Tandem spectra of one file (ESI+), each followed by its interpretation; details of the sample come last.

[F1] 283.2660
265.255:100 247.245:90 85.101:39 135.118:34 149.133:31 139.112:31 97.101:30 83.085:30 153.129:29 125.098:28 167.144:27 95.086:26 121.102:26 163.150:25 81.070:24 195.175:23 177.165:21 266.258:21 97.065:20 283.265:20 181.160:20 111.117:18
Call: Best ion formula, uncertain: C18H35O2+. Observed at 6.3 min.
Peaks:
  81.070 C6H9+
  83.085 C6H11+
  85.101 C6H13+
  95.086 C7H11+
  97.065 C6H9O+
  97.101 C7H13+
  111.117 C8H15+
  121.102 C9H13+
  125.098 C8H13O+
  135.118 C10H15+
  139.112 C9H15O+
  149.133 C11H17+
  153.129 C10H17O+
  167.144 C11H19O+
  181.160 C12H21O+
  195.175 C13H23O+ loss of C5H12O
  247.245 C18H31+ loss of 2 H2O
  265.255 C18H33O+ loss of H2O
  283.265 C18H35O2+ (precursor)

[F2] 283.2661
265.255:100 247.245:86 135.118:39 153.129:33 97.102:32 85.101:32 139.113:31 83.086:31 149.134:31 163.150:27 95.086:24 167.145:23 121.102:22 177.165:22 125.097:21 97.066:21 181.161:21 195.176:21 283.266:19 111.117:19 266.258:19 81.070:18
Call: Best ion formula, uncertain: C18H35O2+. Observed at 6.3 min.
Peaks:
  81.070 C6H9+
  83.086 C6H11+
  85.101 C6H13+
  95.086 C7H11+
  97.066 C6H9O+
  97.102 C7H13+
  111.117 C8H15+
  121.102 C9H13+
  125.097 C8H13O+
  135.118 C10H15+
  139.113 C9H15O+
  149.134 C11H17+
  153.129 C10H17O+
  167.145 C11H19O+
  181.161 C12H21O+
  195.176 C13H23O+ loss of C5H12O
  247.245 C18H31+ loss of 2 H2O
  265.255 C18H33O+ loss of H2O
  283.266 C18H35O2+ (precursor)

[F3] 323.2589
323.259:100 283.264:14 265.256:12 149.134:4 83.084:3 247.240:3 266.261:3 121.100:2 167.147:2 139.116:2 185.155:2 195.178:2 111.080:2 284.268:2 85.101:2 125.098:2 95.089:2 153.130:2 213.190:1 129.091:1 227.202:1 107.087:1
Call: Best ion formula, uncertain: C18H36NaO3+. Observed at 6.3 min.
Peaks:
  83.084 C6H11+
  85.101 C6H13+
  107.087 C8H11+
  125.098 C8H13O+
  129.091 C7H13O2+
  149.134 C11H17+
  185.155 C11H21O2+
  227.202 C14H27O2+ loss of C4H9NaO
  283.264 C18H35O2+ loss of HNaO

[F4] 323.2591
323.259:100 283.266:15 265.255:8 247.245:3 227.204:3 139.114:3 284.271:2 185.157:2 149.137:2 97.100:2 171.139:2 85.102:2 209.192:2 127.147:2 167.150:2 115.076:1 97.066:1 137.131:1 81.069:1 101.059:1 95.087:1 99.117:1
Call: Best ion formula, uncertain: C18H36NaO3+. Observed at 6.4 min.
Peaks:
  85.102 C6H13+
  95.087 C7H11+
  97.066 C6H9O+
  97.100 C7H13+
  99.117 C7H15+
  101.059 C5H9O2+
  115.076 C6H11O2+
  127.147 C9H19+
  139.114 C9H15O+
  171.139 C10H19O2+
  209.192 C14H25O+
  247.245 C18H31+ loss of H5NaO3
  265.255 C18H33O+ loss of H3NaO2
  283.266 C18H35O2+ loss of HNaO
  323.259 C18H36NaO3+ (precursor)

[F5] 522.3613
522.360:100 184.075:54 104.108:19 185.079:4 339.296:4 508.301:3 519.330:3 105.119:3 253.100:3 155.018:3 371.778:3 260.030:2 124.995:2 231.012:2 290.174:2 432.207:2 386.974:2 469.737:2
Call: Best ion formula, uncertain: C26H53NO7P+. This scan alone may not settle the call. Observed at 6.4 min.
Peaks:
  104.108 C5H14NO+
  522.360 C26H53NO7P+ (precursor)

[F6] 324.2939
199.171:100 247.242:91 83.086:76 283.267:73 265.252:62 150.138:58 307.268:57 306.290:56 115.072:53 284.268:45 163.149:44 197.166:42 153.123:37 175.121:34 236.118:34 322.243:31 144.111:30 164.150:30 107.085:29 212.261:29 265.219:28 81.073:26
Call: Composition C20H38NO2+; not identified further. This scan alone may not settle the call. Observed at 6.4 min.

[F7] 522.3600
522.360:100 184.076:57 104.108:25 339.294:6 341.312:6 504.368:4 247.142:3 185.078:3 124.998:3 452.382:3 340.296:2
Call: Best ion formula, uncertain: C26H53NO7P+. Class: Glycerophospholipids. Observed at 6.4 min.
Peaks:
  104.108 C5H14NO+
  124.998 C2H6O4P+
  522.360 C26H53NO7P+ (precursor)

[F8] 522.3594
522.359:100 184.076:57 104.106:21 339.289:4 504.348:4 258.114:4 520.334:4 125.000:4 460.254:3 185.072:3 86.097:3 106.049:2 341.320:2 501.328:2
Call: Best ion formula, uncertain: C26H53NO7P+. This scan alone may not settle the call. Observed at 6.4 min.
Peaks:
  86.097 C5H12N+
  104.106 C5H14NO+
  106.049 C3H8NO3+
  125.000 C2H6O4P+
  184.076 C12H10NO+
  339.289 C21H39O3+
  341.320 C25H41+
  504.348 C26H51NO6P+ loss of H2O
  522.359 C26H53NO7P+ (precursor)

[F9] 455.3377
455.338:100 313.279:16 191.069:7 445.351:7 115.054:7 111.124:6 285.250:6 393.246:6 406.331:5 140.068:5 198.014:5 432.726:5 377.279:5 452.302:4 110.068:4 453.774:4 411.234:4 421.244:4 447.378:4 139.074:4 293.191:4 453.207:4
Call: Best ion formula, uncertain: C24H48NaO6+. This scan alone may not settle the call. Observed at 6.4 min.

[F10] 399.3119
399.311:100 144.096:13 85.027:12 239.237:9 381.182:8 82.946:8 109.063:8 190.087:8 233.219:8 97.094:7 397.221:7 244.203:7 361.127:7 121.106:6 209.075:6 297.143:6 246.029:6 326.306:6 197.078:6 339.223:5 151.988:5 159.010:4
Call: Best ion formula, uncertain: C21H44NaO5+. This ion alone may not settle the call. Observed at 6.5 min.

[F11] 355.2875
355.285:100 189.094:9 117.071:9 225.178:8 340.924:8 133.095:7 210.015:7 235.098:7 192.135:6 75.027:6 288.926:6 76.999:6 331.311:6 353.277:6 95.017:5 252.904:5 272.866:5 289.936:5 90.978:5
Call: Best ion formula, uncertain: C21H39O4+. This scan alone may not settle the call. Observed at 6.5 min.

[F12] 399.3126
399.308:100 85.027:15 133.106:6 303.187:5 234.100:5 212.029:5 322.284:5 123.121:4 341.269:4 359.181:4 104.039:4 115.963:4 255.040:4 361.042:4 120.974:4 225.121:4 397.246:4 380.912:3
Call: Best ion formula, uncertain: C21H44NaO5+. This ion alone may not settle the call. Observed at 6.5 min.

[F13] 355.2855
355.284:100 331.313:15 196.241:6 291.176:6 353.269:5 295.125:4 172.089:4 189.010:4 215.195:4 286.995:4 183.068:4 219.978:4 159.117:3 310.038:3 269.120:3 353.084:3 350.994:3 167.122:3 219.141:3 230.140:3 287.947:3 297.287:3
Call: Composition C21H39O4+; not identified further. This scan alone may not settle the call. Observed at 6.6 min.

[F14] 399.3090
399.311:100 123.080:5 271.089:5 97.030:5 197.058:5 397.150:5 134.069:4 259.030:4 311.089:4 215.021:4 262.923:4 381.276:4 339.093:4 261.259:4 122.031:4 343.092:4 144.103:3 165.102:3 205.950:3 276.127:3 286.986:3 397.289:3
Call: Composition C21H44NaO5+; not identified further. This ion alone may not settle the call. Observed at 6.6 min.

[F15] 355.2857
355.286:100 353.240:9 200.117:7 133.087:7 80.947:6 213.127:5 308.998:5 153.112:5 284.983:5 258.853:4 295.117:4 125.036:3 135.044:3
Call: Composition C21H39O4+; not identified further. This scan alone may not settle the call. Observed at 6.6 min.

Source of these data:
Sample origin: Homo sapiens
MS platform: impact
Study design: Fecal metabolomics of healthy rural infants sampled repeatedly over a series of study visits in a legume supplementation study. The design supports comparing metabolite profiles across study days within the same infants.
Sample metadata: clinical group: healthy; time: day 12; extract: ethanol-water (9:1); method: C18 reverse phase, ESI positive, Maxis Impact HD; material: feces
Title: Malawi Legume Study
Tags: Stool, metabolomics
